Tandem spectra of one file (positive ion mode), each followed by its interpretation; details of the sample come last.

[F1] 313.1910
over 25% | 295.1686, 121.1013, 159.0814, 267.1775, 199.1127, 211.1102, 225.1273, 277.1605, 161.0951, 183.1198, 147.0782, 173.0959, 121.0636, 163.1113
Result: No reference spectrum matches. Formula: undetermined. Elutes at 9.2 min.

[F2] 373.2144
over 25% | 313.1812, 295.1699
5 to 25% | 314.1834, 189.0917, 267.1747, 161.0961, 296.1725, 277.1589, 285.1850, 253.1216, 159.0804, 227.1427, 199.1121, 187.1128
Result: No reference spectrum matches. Tentative formulas, best first: C18H33N2O4S+, score 0.12. Neutral losses: C6H6 to 295.1699. Elutes at 9.2 min.

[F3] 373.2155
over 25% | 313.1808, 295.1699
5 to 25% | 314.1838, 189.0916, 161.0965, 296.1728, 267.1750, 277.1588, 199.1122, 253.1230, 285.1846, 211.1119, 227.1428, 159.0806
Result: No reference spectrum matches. Tentative formulas, best first: C18H33N2O4S+, score 0.14. Neutral losses: C6H6 to 295.1699. Elutes at 9.1 min.

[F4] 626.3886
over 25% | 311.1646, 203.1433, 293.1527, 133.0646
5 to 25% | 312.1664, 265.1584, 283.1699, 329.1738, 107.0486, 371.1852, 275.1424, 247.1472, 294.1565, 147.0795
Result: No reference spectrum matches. Tentative formulas, best first: C33H56NO10+, score 0.34. Elutes at 9.3 min.

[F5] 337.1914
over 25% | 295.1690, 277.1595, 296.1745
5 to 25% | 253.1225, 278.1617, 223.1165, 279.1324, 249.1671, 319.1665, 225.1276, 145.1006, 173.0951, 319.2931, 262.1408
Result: Best ion formula, uncertain: C21H25N2O2+. Elutes at 9.1 min.
Annotated peaks: 295.1690 C20H23O2+ (loss of CH2N2); 277.1595 C20H21O+ (loss of CH4N2O); 253.1225 C17H17O2+ (loss of C4H8N2); 225.1276 C16H17O+; 173.0951 C12H13O+; 145.1006 C11H13+

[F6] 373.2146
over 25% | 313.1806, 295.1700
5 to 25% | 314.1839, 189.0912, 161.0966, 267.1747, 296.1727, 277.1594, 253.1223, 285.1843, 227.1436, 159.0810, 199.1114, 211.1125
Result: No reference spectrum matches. Tentative formulas, best first: C18H33N2O4S+, score 0.15. Neutral losses: C6H6 to 295.1700. Elutes at 9.3 min.

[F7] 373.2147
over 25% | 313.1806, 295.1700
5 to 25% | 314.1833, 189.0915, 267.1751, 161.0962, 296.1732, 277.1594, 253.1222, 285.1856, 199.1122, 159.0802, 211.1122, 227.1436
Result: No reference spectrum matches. Tentative formulas, best first: C21H29N2O4+, score 0.08. Neutral losses: C6H6 to 295.1700. Elutes at 9.3 min.

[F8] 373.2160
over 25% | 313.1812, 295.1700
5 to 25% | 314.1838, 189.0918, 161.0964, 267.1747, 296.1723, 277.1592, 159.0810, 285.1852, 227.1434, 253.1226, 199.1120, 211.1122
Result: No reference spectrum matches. Tentative formulas, best first: C18H33N2O4S+, score 0.15. Neutral losses: C6H6 to 295.1700. Elutes at 9.1 min.

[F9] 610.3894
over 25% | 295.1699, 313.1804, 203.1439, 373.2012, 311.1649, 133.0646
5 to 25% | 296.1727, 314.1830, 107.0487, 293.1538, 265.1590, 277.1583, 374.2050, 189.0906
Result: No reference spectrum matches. Tentative formulas, best first: C33H57NO7P+, score 0.15. Elutes at 9.1 min.

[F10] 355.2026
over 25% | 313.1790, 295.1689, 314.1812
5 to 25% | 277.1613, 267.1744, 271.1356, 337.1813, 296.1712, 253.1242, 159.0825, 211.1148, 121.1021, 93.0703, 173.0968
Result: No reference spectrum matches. Formula: undetermined. Small ions: 93.0703 C7H9+. Elutes at 9.3 min.

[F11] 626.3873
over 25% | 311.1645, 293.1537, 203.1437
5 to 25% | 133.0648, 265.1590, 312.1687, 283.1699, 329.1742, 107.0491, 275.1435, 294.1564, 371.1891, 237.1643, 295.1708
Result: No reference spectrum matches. Tentative formulas, best first: C33H56NO10+, score 0.11. Elutes at 9.0 min.

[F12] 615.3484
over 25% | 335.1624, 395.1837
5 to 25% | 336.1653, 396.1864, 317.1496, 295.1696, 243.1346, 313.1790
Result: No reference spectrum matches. Tentative formulas, best first: C35H52O7P+, score 0.08. Elutes at 8.9 min.

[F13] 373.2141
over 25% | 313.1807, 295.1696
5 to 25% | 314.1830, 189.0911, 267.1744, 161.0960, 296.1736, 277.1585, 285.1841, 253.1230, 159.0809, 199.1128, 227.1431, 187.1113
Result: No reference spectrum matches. Tentative formulas, best first: C21H29N2O4+, score 0.08. Neutral losses: C6H6 to 295.1696. Elutes at 9.2 min.

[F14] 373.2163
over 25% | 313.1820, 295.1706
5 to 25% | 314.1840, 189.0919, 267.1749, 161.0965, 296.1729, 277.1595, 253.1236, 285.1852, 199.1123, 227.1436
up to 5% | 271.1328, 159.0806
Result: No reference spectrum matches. Tentative formulas, best first: C18H33N2O4S+, score 0.13. Neutral losses: C6H6 to 295.1706. Elutes at 9.1 min.

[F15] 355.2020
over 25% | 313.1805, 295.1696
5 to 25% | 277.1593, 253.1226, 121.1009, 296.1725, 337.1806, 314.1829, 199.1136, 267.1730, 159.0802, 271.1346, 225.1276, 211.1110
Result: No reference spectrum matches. Tentative formulas, best first: C21H27N2O3+, score 0.31. Elutes at 9.0 min.

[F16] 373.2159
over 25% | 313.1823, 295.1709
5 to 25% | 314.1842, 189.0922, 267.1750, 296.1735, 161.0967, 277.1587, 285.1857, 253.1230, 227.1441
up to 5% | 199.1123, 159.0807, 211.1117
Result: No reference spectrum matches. Tentative formulas, best first: C18H33N2O4S+, score 0.13. Neutral losses: C6H6 to 295.1709. Elutes at 9.0 min.

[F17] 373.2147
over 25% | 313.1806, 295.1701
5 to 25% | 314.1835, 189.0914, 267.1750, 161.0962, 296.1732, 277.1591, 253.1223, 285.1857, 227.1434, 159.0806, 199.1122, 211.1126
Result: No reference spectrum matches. Tentative formulas, best first: C21H29N2O4+, score 0.09. Neutral losses: C6H6 to 295.1701. Elutes at 9.3 min.

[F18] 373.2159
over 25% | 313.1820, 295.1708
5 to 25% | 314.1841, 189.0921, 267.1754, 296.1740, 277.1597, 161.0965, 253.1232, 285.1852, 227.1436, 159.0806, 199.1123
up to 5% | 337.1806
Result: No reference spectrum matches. Tentative formulas, best first: C18H33N2O4S+, score 0.13. Neutral losses: C6H6 to 295.1708. Elutes at 9.0 min.

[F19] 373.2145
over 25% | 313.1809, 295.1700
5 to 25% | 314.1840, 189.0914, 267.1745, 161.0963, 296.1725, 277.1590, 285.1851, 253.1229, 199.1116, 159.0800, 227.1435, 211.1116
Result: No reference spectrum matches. Tentative formulas, best first: C18H33N2O4S+, score 0.13. Neutral losses: C6H6 to 295.1700. Elutes at 9.2 min.

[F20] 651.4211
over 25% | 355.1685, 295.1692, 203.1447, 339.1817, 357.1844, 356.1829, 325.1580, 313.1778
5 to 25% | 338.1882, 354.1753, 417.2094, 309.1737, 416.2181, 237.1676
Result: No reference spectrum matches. Tentative formulas, best first: C35H59N2O9+, score 0.08. Elutes at 9.0 min.

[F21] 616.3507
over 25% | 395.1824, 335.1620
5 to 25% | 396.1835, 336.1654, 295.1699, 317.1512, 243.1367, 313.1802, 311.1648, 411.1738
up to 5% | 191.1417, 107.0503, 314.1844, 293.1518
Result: C34H50NO9+; most likely C34H46O9 as [M+NH4]+. No structure assigned. This scan alone may not settle the call. Elutes at 9.3 min.
Annotated peaks: 395.1824 C24H27O5+; 335.1620 C22H23O3+; 317.1512 C22H21O2+; 313.1802 C20H25O3+; 311.1648 C20H23O3+; 295.1699 C20H23O2+; 293.1518 C20H21O2+; 243.1367 C16H19O2+; 191.1417 C13H19O+; 107.0503 C7H7O+

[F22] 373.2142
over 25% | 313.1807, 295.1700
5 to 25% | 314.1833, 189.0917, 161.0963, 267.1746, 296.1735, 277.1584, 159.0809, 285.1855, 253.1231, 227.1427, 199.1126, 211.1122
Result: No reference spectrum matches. Tentative formulas, best first: C18H33N2O4S+, score 0.13. Elutes at 9.2 min.

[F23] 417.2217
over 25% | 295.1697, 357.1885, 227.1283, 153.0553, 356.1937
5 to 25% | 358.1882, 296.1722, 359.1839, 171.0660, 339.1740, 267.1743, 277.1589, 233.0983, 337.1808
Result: Best ion formula, uncertain: C24H33O6+. This scan alone may not settle the call. Elutes at 9.1 min.
Annotated peaks: 359.1839 C21H27O5+ (loss of C3H6O); 337.1808 C22H25O3+ (loss of C2H8O3); 295.1697 C20H23O2+; 267.1743 C19H23O+; 227.1283 C12H19O4+; 171.0660 C8H11O4+; 153.0553 C8H9O3+

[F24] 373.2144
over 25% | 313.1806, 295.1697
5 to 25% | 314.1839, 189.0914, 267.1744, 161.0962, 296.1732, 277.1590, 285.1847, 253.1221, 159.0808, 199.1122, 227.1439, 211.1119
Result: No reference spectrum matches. Tentative formulas, best first: C21H29N2O4+, score 0.10. Neutral losses: C6H6 to 295.1697. Elutes at 9.2 min.

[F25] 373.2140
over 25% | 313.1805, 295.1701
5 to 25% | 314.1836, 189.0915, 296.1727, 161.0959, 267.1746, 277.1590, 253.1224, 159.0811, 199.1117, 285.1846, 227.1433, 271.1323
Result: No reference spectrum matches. Tentative formulas, best first: C21H29N2O4+, score 0.09. Elutes at 9.2 min.

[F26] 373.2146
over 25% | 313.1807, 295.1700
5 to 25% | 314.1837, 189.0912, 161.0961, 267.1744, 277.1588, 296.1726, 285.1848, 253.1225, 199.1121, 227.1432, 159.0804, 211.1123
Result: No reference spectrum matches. Tentative formulas, best first: C18H33N2O4S+, score 0.13. Neutral losses: C6H6 to 295.1700. Elutes at 9.3 min.

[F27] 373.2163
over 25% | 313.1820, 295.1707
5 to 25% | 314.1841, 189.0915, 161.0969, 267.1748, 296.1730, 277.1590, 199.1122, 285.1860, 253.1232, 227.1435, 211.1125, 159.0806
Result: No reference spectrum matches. Tentative formulas, best first: C18H33N2O4S+, score 0.15. Neutral losses: C6H6 to 295.1707. Elutes at 9.1 min.

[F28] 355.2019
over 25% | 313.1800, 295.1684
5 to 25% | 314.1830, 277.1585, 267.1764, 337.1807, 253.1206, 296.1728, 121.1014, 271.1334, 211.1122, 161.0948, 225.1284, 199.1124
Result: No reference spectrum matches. Tentative formulas, best first: C21H27N2O3+, score 0.39. Elutes at 9.0 min.

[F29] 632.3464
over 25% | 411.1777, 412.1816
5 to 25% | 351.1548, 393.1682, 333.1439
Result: Best ion formula, uncertain: C34H50NO10+. This ion alone may not settle the call. Elutes at 9.2 min.
Annotated peaks: 411.1777 C24H27O6+; 351.1548 C22H23O4+; 333.1439 C22H21O3+

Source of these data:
Source given for the study: eudicotyledons
Acquired on: Maxis II q-TOF
Preparation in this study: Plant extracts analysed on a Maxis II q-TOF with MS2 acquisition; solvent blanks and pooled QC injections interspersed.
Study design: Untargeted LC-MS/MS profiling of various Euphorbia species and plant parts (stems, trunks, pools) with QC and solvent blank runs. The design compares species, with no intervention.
Study: Various plant parts
MassIVE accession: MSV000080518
